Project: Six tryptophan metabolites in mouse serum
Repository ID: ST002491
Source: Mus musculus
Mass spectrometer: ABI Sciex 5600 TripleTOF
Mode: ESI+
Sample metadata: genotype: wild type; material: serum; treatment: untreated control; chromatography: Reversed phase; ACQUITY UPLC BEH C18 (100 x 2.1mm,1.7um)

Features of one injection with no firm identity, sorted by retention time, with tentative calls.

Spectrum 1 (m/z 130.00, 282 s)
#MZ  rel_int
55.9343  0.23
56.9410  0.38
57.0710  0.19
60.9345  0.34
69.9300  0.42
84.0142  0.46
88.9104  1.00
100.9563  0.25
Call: Reads as inorganic or metal-containing ion. A better scan would help confirm this.

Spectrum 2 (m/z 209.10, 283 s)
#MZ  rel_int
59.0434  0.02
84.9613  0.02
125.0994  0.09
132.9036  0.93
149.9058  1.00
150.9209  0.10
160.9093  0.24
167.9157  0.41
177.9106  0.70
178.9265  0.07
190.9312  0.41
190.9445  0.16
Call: Reads as inorganic or metal-containing ion.

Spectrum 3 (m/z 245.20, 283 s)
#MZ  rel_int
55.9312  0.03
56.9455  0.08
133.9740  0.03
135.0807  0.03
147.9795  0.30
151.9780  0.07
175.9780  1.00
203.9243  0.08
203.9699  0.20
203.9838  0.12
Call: Reads as inorganic or metal-containing ion. A better scan would help confirm this.
